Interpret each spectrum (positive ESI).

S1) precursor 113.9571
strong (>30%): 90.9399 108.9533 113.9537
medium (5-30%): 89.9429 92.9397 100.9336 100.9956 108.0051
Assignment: Reads as inorganic or metal-containing ion. A better scan would help confirm this. Confidence 0.69. Eluted at 10.6 min.

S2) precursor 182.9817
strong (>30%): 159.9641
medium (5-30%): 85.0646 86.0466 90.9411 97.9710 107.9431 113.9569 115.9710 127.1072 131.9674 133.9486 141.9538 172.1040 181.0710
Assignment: Reads as inorganic or metal-containing ion. A better scan would help confirm this. Confidence 0.71. Eluted at 11.2 min.

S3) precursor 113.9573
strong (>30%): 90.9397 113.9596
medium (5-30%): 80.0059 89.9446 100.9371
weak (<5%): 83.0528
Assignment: Reads as inorganic or metal-containing ion. A better scan would help confirm this. Confidence 0.72. Eluted at 11.2 min.

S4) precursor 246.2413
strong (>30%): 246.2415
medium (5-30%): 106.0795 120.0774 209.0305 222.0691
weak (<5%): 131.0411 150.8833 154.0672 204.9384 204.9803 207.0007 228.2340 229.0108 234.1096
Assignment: The ion is C14H32NO2+. A better scan would help confirm this. Eluted at 11.4 min.

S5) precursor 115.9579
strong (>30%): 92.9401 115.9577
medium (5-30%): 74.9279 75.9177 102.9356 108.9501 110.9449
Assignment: Reads as inorganic or metal-containing ion. Confidence 0.80. Eluted at 12.2 min.

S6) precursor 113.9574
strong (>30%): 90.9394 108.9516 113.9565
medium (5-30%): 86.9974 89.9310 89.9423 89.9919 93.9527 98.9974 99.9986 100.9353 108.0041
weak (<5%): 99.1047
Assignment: Reads as inorganic or metal-containing ion. Confidence 0.80. Eluted at 12.2 min.

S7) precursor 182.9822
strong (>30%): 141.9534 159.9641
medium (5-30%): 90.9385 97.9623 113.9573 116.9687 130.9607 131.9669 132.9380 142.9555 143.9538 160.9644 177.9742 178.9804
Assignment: Reads as inorganic or metal-containing ion. Confidence 0.80. Eluted at 12.3 min.

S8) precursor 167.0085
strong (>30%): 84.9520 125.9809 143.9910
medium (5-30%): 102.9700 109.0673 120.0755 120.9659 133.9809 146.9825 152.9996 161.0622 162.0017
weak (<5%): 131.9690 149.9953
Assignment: Reads as inorganic or metal-containing ion. Confidence 0.80. Eluted at 12.4 min.

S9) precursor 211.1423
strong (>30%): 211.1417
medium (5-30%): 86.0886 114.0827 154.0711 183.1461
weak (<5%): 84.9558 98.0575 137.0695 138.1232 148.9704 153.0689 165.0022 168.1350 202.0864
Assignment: Ion formula probably C11H19N2O2+. A better scan would help confirm this. Eluted at 12.9 min.

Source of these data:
Source given for the study: Homo sapiens
MS platform: maXis
Sample metadata: material: culture supernatant; method: C18 reverse phase, positive ESI, maXis Impact HD; extract: SPE, 100% methanol elution; strain: Citrobacter sp. 30 2; setting: aerobic; medium: tryptic soy broth
Title: HMP cultures full set
MassIVE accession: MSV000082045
